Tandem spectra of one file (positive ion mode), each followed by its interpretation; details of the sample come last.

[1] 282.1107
79.054 18 "C6H7+", 83.048 3, 93.070 11 "C7H9+ (C3H12NO6P lost)", 105.069 7 "C8H9+ (C2H12NO6P lost)", 107.048 5 "C7H7O+ (C3H14NO5P lost)", 107.085 100 "C8H11+ (C2H10NO6P lost)", 108.089 8, 121.101 26, 125.060 8 "C7H9O2+ (C3H12NO4P lost)", 125.096 6 "C8H13O+ (C2H8NO5P lost)", 131.087 6, 149.096 43 "C10H13O+ (H8NO5P lost)", 150.100 4, 167.107 33, 168.109 4, 184.133 3
Which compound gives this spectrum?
Tentative composition C10H21NO6P+. tR 0.3 min.

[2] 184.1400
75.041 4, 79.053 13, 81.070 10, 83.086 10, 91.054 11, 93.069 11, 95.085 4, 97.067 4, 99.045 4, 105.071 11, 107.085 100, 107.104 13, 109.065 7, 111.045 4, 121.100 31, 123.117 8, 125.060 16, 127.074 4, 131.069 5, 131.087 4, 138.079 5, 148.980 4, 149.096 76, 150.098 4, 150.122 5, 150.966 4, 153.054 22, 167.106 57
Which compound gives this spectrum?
Unknown. tR 0.4 min.

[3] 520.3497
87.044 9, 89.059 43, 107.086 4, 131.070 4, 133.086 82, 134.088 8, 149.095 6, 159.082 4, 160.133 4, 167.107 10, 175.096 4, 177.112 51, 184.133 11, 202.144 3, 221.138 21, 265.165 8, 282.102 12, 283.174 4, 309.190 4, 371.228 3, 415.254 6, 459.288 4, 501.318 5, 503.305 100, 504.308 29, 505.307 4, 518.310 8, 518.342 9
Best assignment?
By mass alone: 89.059 C4H9O2+, 87.044 C4H7O2+. Ranked ion formulas (unconfirmed): C26H50NO9+ 0.22. tR 0.5 min.

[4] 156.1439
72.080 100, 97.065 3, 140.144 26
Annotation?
Unknown. tR 0.5 min.

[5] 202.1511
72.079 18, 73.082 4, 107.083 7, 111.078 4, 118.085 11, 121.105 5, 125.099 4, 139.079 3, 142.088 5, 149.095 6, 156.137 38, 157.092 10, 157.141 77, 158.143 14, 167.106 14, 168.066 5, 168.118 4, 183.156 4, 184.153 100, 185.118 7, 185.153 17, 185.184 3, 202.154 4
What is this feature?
Losses from the precursor: C2H7N to 157.092. By mass alone: 72.079 C4H10N+. tR 0.6 min.

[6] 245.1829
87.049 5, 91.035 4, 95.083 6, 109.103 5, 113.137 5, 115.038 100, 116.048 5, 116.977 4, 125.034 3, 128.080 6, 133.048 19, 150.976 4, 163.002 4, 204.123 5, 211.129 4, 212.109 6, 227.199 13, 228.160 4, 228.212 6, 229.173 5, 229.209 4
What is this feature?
Ranked ion formulas (unconfirmed): C12H25N2O3+ 0.13. tR 4.0 min.

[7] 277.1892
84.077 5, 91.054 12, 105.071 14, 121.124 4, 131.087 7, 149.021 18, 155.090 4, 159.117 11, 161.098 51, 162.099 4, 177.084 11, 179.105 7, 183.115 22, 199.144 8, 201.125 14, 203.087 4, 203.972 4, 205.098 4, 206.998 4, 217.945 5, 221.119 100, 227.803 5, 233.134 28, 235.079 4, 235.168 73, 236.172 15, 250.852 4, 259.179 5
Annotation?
Ranked ion formulas (unconfirmed): C16H25N2O2+ 0.39. tR 4.3 min.

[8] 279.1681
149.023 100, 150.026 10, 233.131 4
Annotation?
Ranked ion formulas (unconfirmed): C15H23N2O3+ 0.26. tR 4.7 min.

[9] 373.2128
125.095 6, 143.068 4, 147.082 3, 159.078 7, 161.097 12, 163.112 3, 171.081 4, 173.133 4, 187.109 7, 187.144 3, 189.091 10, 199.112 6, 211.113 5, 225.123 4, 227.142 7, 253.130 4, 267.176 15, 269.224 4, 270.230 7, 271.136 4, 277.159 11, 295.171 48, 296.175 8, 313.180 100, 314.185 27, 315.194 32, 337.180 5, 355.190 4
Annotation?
Ranked ion formulas (unconfirmed): C21H29N2O4+ 0.27. tR 5.5 min.

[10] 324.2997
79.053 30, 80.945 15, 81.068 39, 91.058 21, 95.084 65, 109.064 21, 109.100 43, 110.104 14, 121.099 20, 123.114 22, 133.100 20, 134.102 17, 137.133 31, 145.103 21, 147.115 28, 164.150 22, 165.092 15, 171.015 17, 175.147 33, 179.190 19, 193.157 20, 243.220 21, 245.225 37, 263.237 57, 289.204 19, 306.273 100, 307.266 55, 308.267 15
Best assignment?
By mass alone: 137.133 C10H17+. tR 5.7 min.

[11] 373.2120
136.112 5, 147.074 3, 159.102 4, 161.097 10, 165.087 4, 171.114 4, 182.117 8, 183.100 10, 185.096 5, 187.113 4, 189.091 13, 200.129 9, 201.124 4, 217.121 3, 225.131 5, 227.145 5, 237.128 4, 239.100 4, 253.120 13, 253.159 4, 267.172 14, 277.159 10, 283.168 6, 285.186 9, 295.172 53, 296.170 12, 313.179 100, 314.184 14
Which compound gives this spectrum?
Ranked ion formulas (unconfirmed): C21H29N2O4+ 0.28. tR 6.9 min.

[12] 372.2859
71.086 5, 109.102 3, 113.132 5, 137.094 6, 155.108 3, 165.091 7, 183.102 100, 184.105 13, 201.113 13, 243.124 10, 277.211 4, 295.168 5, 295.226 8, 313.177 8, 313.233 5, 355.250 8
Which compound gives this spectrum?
By mass alone: 71.086 C5H11+. Ranked ion formulas (unconfirmed): C19H38N3O4+ 0.15. tR 7.2 min.

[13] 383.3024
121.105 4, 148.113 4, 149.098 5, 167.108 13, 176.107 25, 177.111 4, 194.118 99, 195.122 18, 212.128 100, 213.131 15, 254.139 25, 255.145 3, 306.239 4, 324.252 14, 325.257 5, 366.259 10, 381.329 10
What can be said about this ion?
Ranked ion formulas (unconfirmed): C20H39N4O3+ 0.16. tR 7.4 min.

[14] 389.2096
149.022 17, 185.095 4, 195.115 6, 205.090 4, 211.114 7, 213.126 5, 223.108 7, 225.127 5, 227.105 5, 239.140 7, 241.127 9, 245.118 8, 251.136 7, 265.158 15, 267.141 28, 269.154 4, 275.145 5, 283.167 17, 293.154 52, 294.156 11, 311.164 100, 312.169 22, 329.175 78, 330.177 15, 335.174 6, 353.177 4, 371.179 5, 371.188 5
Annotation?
Reads as metal adduct ion. tR 7.9 min.

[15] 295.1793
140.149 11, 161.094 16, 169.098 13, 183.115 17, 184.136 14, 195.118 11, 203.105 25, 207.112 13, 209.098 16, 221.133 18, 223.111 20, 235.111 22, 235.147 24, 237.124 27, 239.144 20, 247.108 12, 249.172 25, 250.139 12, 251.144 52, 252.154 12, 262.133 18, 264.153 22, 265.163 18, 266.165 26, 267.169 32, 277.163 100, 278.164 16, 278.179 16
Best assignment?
Losses from the precursor: CH2O2 to 249.172. tR 8.1 min.

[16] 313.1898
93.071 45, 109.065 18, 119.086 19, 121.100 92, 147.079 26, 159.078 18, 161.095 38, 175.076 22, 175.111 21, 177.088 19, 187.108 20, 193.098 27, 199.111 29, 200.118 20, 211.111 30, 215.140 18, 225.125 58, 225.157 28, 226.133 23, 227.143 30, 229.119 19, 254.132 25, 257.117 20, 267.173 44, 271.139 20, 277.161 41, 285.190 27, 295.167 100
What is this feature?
By mass alone: 93.071 C7H9+. tR 8.8 min.

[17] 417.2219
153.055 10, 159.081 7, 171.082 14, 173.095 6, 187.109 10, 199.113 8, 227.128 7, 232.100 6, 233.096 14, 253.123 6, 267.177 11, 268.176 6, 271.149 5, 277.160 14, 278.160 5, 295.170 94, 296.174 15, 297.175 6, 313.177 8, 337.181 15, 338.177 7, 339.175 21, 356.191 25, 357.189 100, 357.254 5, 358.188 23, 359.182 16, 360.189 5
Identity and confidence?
Tentative composition C24H33O6+. A better scan would help confirm this. Some main peaks are unassigned, so the spectrum may be mixed. tR 9.0 min.

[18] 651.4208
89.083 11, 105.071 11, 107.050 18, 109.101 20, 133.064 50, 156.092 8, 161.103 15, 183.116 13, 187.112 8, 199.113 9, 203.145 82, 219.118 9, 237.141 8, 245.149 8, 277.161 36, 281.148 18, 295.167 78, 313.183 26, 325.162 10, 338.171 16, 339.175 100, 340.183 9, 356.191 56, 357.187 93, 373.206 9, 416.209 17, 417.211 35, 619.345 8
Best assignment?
Unassigned. tR 9.2 min.

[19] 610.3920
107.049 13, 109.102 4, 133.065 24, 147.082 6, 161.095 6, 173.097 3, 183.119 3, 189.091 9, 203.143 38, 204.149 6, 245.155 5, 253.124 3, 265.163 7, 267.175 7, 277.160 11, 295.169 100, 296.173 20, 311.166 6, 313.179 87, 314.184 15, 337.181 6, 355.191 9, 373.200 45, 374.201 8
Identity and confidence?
Ranked ion formulas (unconfirmed): C40H52NO4+ 0.09. tR 9.4 min.

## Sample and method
Source given for the study: eudicotyledons
Mass spectrometer: Maxis II q-TOF
Study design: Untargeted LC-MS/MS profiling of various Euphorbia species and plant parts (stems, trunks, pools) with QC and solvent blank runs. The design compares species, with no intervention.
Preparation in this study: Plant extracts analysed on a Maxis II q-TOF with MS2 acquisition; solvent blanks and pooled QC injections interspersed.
Data set: Various plant parts
